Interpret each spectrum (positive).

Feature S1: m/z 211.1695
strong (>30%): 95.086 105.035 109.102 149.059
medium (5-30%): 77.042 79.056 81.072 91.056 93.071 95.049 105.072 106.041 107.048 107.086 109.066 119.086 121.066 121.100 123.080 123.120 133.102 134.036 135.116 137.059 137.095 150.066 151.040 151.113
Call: Ion C13H23O2+, likely [M+H]+ of C13H22O2; structure open. Elutes at 215 s.
Assigned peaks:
- m/z 79.056 C6H7+ (loss of C7H16O2)
- m/z 81.072 C6H9+ (loss of C7H14O2)
- m/z 93.071 C7H9+ (loss of C6H14O2)
- m/z 95.049 C6H7O+ (loss of C7H16O)
- m/z 95.086 C7H11+ (loss of C6H12O2)
- m/z 107.048 C7H7O+ (loss of C6H16O)
- m/z 107.086 C8H11+ (loss of C5H12O2)
- m/z 109.066 C7H9O+ (loss of C6H14O)
- m/z 109.102 C8H13+ (loss of C5H10O2)
- m/z 121.100 C9H13+ (loss of C4H10O2)
- m/z 123.080 C8H11O+ (loss of C5H12O)
- m/z 133.102 C10H13+ (loss of C3H10O2)
- m/z 135.116 C10H15+ (loss of C3H8O2)
- m/z 137.095 C9H13O+ (loss of C4H10O)
- m/z 151.113 C10H15O+ (loss of C3H8O)

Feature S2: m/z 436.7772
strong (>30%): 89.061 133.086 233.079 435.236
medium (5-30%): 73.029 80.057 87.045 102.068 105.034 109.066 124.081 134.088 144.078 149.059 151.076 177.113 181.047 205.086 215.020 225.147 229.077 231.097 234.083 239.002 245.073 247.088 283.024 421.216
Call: Low-mass fragments fit 89.061 C4H9O2+, 87.045 C4H7O2+, 73.029 C3H5O2+. Elutes at 226 s.

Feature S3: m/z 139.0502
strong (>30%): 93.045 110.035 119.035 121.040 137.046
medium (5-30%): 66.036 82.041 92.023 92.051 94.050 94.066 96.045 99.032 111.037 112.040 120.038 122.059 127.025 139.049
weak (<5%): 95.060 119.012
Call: [M+H]+ of C6H6N2O2, probably Urocanic acid, O=C(O)C=Cc1cnc[nH]1. Elutes at 21 s.

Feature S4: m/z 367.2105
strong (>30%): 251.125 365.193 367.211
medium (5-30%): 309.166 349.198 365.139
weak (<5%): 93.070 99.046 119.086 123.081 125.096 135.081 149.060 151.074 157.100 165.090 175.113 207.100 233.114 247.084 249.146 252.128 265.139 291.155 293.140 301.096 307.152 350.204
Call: Tentative composition C20H31O6+. Elutes at 228 s.

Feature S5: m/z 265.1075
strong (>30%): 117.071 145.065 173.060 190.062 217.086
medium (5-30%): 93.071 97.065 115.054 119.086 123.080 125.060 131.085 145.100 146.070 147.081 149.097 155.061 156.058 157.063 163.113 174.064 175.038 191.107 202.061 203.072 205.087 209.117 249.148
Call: Ion C14H17O5+, likely [M+H]+ of C14H16O5; structure open. Elutes at 212 s.
Ranked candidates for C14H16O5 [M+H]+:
- COC(=O)C=CC=Cc1cc(OC)c(O)c(OC)c1, p=0.46
- [2,6-dimethoxy-4-[(E)-3-oxobut-1-enyl]phenyl] acetate, COc1cc(C=CC(C)=O)cc(OC)c1OC(C)=O, p=0.06
- not listed, p=0.48
Assigned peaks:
- m/z 93.071 C7H9+ (loss of C7H8O5)
- m/z 97.065 C6H9O+ (loss of C8H8O4)
- m/z 115.054 C9H7+ (loss of C5H10O5)
- m/z 117.071 C9H9+ (loss of C5H8O5)
- m/z 119.086 C9H11+ (loss of C5H6O5)
- m/z 123.080 C8H11O+ (loss of C6H6O4)
- m/z 125.060 C7H9O2+ (loss of C7H8O3)
- m/z 131.085 C10H11+ (loss of C4H6O5)
- m/z 145.065 C10H9O+ (loss of C4H8O4)
- m/z 145.100 C11H13+ (loss of C3H4O5)
- m/z 147.081 C10H11O+ (loss of C4H6O4)
- m/z 149.097 C10H13O+ (loss of C4H4O4)
- m/z 163.113 C11H15O+ (loss of C3H2O4)
- m/z 173.060 C11H9O2+ (loss of C3H8O3)
- m/z 175.038 C10H7O3+ (loss of C4H10O2)
- m/z 191.107 C12H15O2+ (loss of C2H2O3)
- m/z 203.072 C12H11O3+ (loss of C2H6O2)
- m/z 205.087 C12H13O3+ (loss of C2H4O2)
- m/z 209.117 C12H17O3+ (loss of C2O2)
- m/z 217.086 C13H13O3+ (loss of CH4O2)

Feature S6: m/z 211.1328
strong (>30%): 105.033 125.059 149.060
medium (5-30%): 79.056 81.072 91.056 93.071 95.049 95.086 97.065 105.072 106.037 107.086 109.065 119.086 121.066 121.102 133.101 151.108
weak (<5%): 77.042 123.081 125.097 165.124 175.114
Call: Ion C12H19O3+, likely [M+H]+ of C12H18O3; structure open. Elutes at 194 s.
Assigned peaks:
- m/z 91.056 C7H7+ (loss of C5H12O3)
- m/z 93.071 C7H9+ (loss of C5H10O3)
- m/z 95.049 C6H7O+ (loss of C6H12O2)
- m/z 95.086 C7H11+ (loss of C5H8O3)
- m/z 97.065 C6H9O+ (loss of C6H10O2)
- m/z 105.033 C7H5O+ (loss of C5H14O2)
- m/z 107.086 C8H11+ (loss of C4H8O3)
- m/z 109.065 C7H9O+ (loss of C5H10O2)
- m/z 119.086 C9H11+ (loss of C3H8O3)
- m/z 121.066 C8H9O+ (loss of C4H10O2)
- m/z 121.102 C9H13+ (loss of C3H6O3)
- m/z 123.081 C8H11O+ (loss of C4H8O2)
- m/z 125.059 C7H9O2+ (loss of C5H10O)
- m/z 125.097 C8H13O+ (loss of C4H6O2)
- m/z 133.101 C10H13+ (loss of C2H6O3)
- m/z 149.060 C9H9O2+ (loss of C3H10O)

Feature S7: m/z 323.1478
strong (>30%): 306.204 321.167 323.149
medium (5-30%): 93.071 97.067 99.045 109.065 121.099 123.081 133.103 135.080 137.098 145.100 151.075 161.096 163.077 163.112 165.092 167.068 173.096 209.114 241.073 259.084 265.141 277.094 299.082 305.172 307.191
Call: Tentative composition C15H24NaO6+. This spectrum alone may not be enough to confirm it. Elutes at 239 s.
Assigned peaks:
- m/z 93.071 C7H9+
- m/z 99.045 C5H7O2+
- m/z 109.065 C7H9O+
- m/z 123.081 C8H11O+
- m/z 135.080 C9H11O+ (loss of C6H13NaO5)
- m/z 151.075 C9H11O2+ (loss of C6H13NaO4)
- m/z 163.077 C10H11O2+ (loss of C5H13NaO4)
- m/z 163.112 C11H15O+ (loss of C4H9NaO5)
- m/z 165.092 C10H13O2+ (loss of C5H11NaO4)
- m/z 167.068 C7H12NaO3+ (loss of C8H12O3)
- m/z 173.096 C12H13O+ (loss of C3H11NaO5)
- m/z 209.114 C10H18NaO3+ (loss of C5H6O3)
- m/z 265.141 C13H22NaO4+ (loss of C2H2O2)
- m/z 323.149 precursor

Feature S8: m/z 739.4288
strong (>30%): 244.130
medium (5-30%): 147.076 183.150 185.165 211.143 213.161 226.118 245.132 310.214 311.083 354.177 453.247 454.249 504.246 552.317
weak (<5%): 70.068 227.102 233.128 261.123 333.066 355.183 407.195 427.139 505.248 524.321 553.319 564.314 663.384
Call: Not annotated. Elutes at 231 s.

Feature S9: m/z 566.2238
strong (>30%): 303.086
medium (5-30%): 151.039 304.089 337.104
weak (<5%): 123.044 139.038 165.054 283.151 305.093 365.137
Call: Tentative composition C27H36NO12+. Elutes at 167 s.
Assigned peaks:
- m/z 151.039 C8H7O3+
- m/z 283.151 C22H19+
- m/z 303.086 C16H15O6+

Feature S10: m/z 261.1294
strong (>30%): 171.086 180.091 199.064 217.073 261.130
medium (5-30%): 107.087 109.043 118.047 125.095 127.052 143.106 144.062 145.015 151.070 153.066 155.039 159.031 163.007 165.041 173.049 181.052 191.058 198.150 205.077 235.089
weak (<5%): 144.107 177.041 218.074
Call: Tentative composition C10H22NaO6+. Another ion of the same compound would help confirm this. Elutes at 62 s.

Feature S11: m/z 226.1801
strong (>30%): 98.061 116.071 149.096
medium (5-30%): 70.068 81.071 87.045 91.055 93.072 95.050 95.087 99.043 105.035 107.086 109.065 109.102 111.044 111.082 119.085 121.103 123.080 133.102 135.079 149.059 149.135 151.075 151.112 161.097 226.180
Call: Ion C13H24NO2+, likely [M+H]+ of C13H23NO2; structure open. Elutes at 192 s.
Ranked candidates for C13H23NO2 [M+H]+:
- CC(C)(C)C1=CCN(CCCC(=O)O)CC1 (in silico), p=0.11
- not listed, p=0.89
Assigned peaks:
- m/z 81.071 C6H9+ (loss of C7H15NO2)
- m/z 87.045 C4H7O2+ (loss of C9H17N)
- m/z 91.055 C7H7+ (loss of C6H17NO2)
- m/z 95.050 C6H7O+ (loss of C7H17NO)
- m/z 95.087 C7H11+ (loss of C6H13NO2)
- m/z 98.061 C5H8NO+ (loss of C8H16O)
- m/z 99.043 C5H7O2+ (loss of C8H17N)
- m/z 105.035 C7H5O+ (loss of C6H19NO)
- m/z 107.086 C8H11+ (loss of C5H13NO2)
- m/z 109.065 C7H9O+ (loss of C6H15NO)
- m/z 109.102 C8H13+ (loss of C5H11NO2)
- m/z 111.044 C6H7O2+ (loss of C7H17N)
- m/z 111.082 C7H11O+ (loss of C6H13NO)
- m/z 116.071 C5H10NO2+ (loss of C8H14)
- m/z 119.085 C9H11+ (loss of C4H13NO2)
- m/z 123.080 C8H11O+ (loss of C5H13NO)
- m/z 133.102 C10H13+ (loss of C3H11NO2)
- m/z 149.096 C10H13O+ (loss of C3H11NO)
- m/z 151.112 C10H15O+ (loss of C3H9NO)
- m/z 226.180 precursor

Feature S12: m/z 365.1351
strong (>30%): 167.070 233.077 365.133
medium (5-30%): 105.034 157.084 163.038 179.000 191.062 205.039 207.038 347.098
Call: [M+Na]+ of C20H22O5; a weak lead is Di(propylene glycol) dibenzoate, CC(COCC(C)OC(=O)c1ccccc1)OC(=O)c1ccccc1 or something close to it. Another ion of the same compound would help confirm this. Elutes at 46 s.
Assigned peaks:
- m/z 105.034 C7H5O+
- m/z 157.084 C6H14NaO3+
- m/z 233.077 C11H14NaO4+ (loss of C9H8O)
- m/z 365.133 precursor

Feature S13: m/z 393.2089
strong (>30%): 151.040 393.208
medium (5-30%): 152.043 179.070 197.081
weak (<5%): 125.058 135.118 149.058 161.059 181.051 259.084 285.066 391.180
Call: [M+Na]+ of C16H34O9; a weak lead is Octaethylene glycol, OCCOCCOCCOCCOCCOCCOCCOCCO or something close to it. Another ion of the same compound would help confirm this. Elutes at 174 s.
Assigned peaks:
- m/z 135.118 C10H15+
- m/z 151.040 C8H7O3+
- m/z 161.059 C10H9O2+
- m/z 181.051 C9H9O4+
- m/z 197.081 C10H13O4+ (loss of C6H21NaO5)
- m/z 393.208 precursor

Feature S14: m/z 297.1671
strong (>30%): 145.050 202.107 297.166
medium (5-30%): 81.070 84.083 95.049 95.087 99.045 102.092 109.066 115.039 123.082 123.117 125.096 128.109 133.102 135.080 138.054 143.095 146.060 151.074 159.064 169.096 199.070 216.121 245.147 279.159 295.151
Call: Losses from the precursor: H2O to 279.159. Low-mass fragments fit 133.102 C10H13+, 95.087 C7H11+, 81.070 C6H9+. Elutes at 183 s.

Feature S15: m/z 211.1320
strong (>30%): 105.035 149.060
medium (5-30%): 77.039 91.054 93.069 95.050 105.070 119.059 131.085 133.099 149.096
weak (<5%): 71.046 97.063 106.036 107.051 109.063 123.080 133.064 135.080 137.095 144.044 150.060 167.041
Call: Ion C12H19O3+, likely [M+H]+ of C12H18O3; structure open. Elutes at 173 s.
Assigned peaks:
- m/z 77.039 C6H5+ (loss of C6H14O3)
- m/z 91.054 C7H7+ (loss of C5H12O3)
- m/z 93.069 C7H9+ (loss of C5H10O3)
- m/z 95.050 C6H7O+ (loss of C6H12O2)
- m/z 105.035 C7H5O+ (loss of C5H14O2)
- m/z 105.070 C8H9+ (loss of C4H10O3)
- m/z 131.085 C10H11+ (loss of C2H8O3)
- m/z 149.060 C9H9O2+ (loss of C3H10O)
- m/z 149.096 C10H13O+ (loss of C2H6O2)

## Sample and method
Sample origin: Homo sapiens
Instrument: maXis
Preparation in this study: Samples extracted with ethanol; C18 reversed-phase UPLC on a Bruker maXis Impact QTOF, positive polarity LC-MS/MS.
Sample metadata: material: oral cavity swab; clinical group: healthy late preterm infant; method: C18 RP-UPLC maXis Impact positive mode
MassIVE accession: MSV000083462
